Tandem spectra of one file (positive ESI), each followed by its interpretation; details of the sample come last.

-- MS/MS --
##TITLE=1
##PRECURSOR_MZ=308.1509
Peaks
• 112.1106/28 (C7H14N+)
• 120.0807/8 (C8H10N+)
• 124.0401/7
• 130.1211/35 (C7H16NO+)
• 135.0812/7
• 136.0718/8
• 144.9585/8
• 167.0792/8
• 179.0362/100 (C9H8ClN2+)
• 180.0427/9
• 181.0298/15
• 181.0625/10
• 193.0445/8
• 208.0712/7
• 209.0817/12 (C11H14ClN2+ loss of C5H9NO)
• 216.0952/7
• 236.0703/7
• 247.0987/56 (C14H16ClN2+ loss of C2H7NO)
• 248.1011/14
• 249.1016/11
• 306.2016/8
• 308.1502/20 (C16H23ClN3O+ (precursor))
Assignment: Tentatively Cletoquine, CC(CCCNCCO)Nc1ccnc2cc(Cl)ccc12 (C16H22ClN3O, [M+H]+). Likely class: Quinolines and derivatives. (p = 0.58). It comes off at 103 s.
Candidates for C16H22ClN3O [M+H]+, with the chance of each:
  Cletoquine, CC(CCCNCCO)Nc1ccnc2cc(Cl)ccc12 58%
  other 42%

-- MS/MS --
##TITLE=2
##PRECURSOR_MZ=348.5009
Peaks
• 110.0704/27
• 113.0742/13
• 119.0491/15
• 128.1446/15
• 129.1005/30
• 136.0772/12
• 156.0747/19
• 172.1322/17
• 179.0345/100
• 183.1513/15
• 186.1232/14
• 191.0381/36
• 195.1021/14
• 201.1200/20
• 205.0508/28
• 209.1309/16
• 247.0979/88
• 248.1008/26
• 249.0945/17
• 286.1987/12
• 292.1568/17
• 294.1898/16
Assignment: Small ions: 110.0704 C5H8N3+. It comes off at 139 s.

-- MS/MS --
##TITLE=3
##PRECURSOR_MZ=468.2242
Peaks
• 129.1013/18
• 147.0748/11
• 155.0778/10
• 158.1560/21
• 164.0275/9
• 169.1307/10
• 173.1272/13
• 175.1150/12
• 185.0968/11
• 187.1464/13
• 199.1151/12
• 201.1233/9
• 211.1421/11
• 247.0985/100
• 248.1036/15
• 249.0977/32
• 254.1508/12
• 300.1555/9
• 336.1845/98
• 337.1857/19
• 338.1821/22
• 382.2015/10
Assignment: Small ions: 147.0748 C5H11N2O3+. It comes off at 141 s.

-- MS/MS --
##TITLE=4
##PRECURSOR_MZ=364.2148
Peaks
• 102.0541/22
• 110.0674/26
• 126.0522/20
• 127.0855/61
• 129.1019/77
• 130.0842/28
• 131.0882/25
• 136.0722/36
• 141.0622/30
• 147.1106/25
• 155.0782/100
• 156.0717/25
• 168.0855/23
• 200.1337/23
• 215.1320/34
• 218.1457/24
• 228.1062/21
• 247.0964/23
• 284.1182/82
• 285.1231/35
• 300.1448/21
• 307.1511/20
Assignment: Small ions: 129.1019 C6H13N2O+, 102.0541 C4H8NO2+. It comes off at 144 s.

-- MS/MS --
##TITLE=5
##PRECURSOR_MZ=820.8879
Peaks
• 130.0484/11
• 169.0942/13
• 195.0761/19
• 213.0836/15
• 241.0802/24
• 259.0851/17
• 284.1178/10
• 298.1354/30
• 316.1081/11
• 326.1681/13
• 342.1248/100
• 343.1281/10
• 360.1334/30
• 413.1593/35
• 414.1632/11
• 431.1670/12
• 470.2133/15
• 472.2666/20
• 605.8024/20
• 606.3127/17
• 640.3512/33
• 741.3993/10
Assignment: Small ions: 130.0484 C5H8NO3+. It comes off at 145 s.

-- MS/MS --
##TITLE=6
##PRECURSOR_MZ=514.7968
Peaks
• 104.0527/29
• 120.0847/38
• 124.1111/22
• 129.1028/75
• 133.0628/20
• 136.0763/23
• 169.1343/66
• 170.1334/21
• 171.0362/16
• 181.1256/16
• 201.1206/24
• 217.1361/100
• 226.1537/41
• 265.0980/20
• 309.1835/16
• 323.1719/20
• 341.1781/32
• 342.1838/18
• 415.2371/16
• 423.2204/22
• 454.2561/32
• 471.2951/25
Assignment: Small ions: 124.1111 C8H14N+. It comes off at 159 s.

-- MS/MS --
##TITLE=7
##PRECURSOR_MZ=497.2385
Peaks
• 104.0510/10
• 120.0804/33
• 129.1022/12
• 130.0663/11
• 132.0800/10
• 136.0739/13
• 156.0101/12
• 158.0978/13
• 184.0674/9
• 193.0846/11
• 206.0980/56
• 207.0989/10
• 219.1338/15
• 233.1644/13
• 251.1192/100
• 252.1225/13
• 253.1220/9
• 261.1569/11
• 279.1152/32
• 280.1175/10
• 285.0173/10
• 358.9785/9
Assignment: Small ions: 132.0800 C9H10N+, 129.1022 C6H13N2O+, 120.0804 C8H10N+. It comes off at 163 s.

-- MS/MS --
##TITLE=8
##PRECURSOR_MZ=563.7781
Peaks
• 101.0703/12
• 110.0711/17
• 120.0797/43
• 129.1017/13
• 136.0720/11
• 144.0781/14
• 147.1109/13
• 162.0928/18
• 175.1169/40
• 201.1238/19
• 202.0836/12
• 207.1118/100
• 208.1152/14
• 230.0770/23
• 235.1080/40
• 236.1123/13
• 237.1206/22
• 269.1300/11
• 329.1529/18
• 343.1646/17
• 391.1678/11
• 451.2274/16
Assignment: Small ions: 120.0797 C8H10N+, 101.0703 C4H9N2O+. It comes off at 170 s.

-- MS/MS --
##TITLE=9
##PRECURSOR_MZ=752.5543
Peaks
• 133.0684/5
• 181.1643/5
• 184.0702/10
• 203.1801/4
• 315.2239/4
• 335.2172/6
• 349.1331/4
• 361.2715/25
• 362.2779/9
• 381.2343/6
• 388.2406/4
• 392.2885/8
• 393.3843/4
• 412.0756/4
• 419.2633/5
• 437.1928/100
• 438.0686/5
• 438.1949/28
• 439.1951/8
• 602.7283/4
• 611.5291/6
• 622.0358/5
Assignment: Tentative composition C43H79NO7P+. Much of the strong signal is not assigned to this ion. It comes off at 316 s.

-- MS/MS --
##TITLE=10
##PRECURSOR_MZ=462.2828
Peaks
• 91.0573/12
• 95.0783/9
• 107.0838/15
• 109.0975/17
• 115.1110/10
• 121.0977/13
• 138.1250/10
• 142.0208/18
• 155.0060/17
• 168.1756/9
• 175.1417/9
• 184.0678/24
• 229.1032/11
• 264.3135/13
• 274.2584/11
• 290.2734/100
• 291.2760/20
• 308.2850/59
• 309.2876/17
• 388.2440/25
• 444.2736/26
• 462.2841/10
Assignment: No annotation. It comes off at 353 s.

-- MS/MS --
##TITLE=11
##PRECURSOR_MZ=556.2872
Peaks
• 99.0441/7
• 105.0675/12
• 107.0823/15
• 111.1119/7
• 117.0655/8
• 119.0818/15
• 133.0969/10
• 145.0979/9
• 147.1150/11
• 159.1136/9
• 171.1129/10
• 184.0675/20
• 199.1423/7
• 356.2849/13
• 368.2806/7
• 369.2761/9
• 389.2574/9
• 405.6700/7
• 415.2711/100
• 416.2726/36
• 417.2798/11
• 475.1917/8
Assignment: Small ions: 99.0441 C5H7O2+. It comes off at 377 s.

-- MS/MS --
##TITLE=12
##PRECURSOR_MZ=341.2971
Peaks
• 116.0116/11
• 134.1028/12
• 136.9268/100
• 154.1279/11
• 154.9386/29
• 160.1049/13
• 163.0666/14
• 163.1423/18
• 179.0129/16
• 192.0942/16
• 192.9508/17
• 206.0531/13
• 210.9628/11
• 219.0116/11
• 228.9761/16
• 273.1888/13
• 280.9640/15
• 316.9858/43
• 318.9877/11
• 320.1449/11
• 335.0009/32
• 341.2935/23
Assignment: No annotation. It comes off at 382 s.

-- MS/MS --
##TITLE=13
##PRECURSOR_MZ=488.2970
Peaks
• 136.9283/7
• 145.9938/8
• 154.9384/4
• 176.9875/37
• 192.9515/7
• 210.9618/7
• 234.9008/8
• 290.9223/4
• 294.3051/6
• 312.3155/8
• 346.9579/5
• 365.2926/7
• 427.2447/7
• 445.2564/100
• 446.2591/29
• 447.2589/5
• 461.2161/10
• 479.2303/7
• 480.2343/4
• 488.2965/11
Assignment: Formula candidates: C21H47NO9P+ (score 0.26, explains 50%). It comes off at 423 s.

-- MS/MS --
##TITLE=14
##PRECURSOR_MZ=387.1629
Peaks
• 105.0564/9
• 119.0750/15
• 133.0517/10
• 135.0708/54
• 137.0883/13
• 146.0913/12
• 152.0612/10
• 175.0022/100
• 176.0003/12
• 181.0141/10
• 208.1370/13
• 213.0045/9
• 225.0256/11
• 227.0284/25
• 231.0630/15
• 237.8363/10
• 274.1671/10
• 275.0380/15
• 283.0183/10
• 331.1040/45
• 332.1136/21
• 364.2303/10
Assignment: Small ions: 146.0913 C5H12N3O2+. It comes off at 434 s.

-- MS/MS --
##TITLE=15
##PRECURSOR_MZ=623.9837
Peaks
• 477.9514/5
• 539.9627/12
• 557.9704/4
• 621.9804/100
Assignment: Likely inorganic or metal-containing ion. (p = 0.80). It comes off at 438 s.

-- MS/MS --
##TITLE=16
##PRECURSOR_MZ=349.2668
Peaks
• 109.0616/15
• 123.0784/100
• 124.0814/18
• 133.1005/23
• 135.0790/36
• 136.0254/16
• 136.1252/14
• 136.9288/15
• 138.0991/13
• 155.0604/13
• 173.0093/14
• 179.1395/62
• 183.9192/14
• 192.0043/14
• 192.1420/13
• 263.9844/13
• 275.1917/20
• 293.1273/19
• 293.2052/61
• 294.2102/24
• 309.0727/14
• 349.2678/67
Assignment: Small ions: 133.1005 C10H13+. It comes off at 441 s.

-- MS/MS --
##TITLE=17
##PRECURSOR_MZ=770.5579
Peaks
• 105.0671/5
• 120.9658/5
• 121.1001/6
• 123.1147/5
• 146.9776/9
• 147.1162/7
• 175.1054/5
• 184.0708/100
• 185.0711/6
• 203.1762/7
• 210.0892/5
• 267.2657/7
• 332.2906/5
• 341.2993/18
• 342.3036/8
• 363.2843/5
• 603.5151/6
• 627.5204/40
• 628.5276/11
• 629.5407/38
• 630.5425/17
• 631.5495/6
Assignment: Precursor loses C2H8NO4P to 629.5407. Small ions: 147.1162 C11H15+, 121.1001 C9H13+. It comes off at 443 s.

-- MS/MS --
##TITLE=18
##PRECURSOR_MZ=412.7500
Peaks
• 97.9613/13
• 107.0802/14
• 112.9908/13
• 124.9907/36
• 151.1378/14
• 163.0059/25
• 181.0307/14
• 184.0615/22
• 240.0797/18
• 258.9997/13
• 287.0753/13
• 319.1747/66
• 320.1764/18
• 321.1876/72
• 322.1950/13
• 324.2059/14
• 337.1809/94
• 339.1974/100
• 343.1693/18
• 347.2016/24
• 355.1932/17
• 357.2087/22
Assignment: Small ions: 107.0802 C3H11N2O2+. It comes off at 446 s.

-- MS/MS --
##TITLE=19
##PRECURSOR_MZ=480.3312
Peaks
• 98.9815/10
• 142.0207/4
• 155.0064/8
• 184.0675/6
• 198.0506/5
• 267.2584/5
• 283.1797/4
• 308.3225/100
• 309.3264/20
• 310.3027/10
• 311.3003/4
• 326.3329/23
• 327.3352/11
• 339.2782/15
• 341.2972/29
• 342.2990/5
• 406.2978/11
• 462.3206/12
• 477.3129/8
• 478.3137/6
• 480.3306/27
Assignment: Tentative composition C27H46NO6+. Much of the strong signal is not assigned to this ion. It comes off at 450 s.

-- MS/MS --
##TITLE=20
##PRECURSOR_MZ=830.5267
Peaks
• 146.9769/7
• 181.0981/7
• 184.0694/100
• 184.0984/12
• 185.0699/11
• 186.0750/9
• 193.0802/7
• 288.0810/8
• 341.2924/8
• 353.2216/8
• 647.3258/7 (C33H53NaO9P+)
• 647.4663/73
• 647.5564/11
• 648.4689/35
• 649.4948/8
• 650.4879/7
• 771.4526/93 (C42H69NaO9P+ loss of C3H9N)
• 772.4567/32
• 773.4707/14 (C42H71NaO9P+ loss of C3H7N)
• 774.4890/7
• 812.5192/8 (C45H76NNaO8P+ loss of H2O)
• 830.5253/58 (C45H78NNaO9P+ (precursor))
Assignment: Tentative composition C45H78NNaO9P+. (p = 0.76). It comes off at 450 s.

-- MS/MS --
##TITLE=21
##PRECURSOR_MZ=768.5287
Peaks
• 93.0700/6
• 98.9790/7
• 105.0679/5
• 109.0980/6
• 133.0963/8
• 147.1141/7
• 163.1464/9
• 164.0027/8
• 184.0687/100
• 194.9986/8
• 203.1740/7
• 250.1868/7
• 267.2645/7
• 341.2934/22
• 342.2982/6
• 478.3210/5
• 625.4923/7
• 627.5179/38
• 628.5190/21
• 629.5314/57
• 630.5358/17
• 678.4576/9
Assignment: Small ions: 133.0963 C5H13N2O2+, 93.0700 C7H9+. It comes off at 466 s.

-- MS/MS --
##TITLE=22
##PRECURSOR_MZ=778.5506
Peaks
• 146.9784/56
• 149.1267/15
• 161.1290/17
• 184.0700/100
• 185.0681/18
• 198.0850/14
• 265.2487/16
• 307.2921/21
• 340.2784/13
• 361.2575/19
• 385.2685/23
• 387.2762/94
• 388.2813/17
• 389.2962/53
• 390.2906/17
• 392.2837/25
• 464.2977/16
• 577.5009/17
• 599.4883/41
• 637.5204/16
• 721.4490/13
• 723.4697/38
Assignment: Unknown. It comes off at 468 s.

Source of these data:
Source: Homo sapiens
Mass spectrometer: maXis
Preparation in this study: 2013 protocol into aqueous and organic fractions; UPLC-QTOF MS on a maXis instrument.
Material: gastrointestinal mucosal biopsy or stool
Method: organic extract, maXis
Project: Human dataset
